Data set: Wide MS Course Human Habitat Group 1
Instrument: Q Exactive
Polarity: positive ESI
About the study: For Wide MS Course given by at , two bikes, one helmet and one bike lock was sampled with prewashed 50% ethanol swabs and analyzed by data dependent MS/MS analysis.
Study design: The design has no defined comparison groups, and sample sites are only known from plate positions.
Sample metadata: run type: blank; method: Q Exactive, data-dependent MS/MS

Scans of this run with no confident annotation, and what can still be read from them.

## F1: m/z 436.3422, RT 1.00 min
132.966   2
149.023   100 C8H5O3+
150.029   12
167.036   11
254.888   3
Interpretation: Likely formula C26H42O4 ([M+NH4]+, ion C26H46NO4+). Likely class: Benzene and substituted derivatives.
Chance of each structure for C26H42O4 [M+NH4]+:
0.10 Dinonyl phthalate, CCCCCCCCCOC(=O)c1ccccc1C(=O)OCCCCCCCCC
0.03 dinonan-2-yl benzene-1,3-dicarboxylate, CCCCCCCC(C)OC(=O)c1cccc(C(=O)OC(C)CCCCCCC)c1
0.03 Di(2,6-dimethyl-4-heptyl) phthalate, CC(C)CC(CC(C)C)OC(=O)c1ccccc1C(=O)OC(CC(C)C)CC(C)C
0.84 not listed

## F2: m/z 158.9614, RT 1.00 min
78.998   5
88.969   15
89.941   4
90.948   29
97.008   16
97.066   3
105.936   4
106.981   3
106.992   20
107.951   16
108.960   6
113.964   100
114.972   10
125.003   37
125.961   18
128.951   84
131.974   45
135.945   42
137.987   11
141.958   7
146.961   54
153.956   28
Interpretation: Likely inorganic or metal-containing ion.

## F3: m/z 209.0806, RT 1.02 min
84.961   14
95.050   7 C6H7O+
99.045   10 C5H7O2+
105.034   45 C7H5O+
109.066   7 C7H9O+
109.103   6
121.066   15
123.081   12 C8H11O+ (loss of C3H2O3)
133.103   14
135.082   6 C9H11O+ (loss of C2H2O3)
137.061   7 C8H9O2+ (loss of C3H4O2)
149.060   100 C9H9O2+ (loss of C2H4O2)
151.040   13
151.113   15
177.055   28 C10H9O3+ (loss of CH4O)
185.929   12
190.937   14
191.072   6
192.102   24
200.918   33
203.938   27
209.083   20 C11H13O4+ (precursor)
Interpretation: Likely formula C11H12O4 ([M+H]+, ion C11H13O4+).

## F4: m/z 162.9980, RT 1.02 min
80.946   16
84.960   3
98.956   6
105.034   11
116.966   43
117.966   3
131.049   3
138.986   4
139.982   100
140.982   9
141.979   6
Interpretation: Likely inorganic or metal-containing ion.

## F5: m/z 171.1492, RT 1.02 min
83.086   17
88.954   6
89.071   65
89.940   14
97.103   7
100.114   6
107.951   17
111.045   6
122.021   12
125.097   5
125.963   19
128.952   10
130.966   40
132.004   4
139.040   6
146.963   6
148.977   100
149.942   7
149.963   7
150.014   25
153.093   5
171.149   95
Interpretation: Best ion formula, uncertain: C9H19N2O+. This spectrum alone may not be enough to confirm it. Much of the strong signal is not assigned to this ion.

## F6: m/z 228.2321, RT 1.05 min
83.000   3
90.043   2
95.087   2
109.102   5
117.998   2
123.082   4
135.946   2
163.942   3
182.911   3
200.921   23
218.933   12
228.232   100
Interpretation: Likely inorganic or metal-containing ion. This scan alone may not settle the call.

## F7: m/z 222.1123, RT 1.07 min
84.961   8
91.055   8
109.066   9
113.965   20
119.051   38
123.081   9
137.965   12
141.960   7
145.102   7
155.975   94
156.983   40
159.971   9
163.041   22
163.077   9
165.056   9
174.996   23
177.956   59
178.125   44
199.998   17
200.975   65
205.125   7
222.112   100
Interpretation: Best ion formula, uncertain: C12H16NO3+. This scan alone may not settle the call. Much of the strong signal is not assigned to this ion.

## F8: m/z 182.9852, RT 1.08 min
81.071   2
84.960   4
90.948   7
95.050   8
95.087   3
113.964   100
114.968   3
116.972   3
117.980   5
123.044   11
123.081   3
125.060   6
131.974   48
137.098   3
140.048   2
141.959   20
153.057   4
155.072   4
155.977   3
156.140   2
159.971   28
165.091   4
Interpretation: Likely inorganic or metal-containing ion.
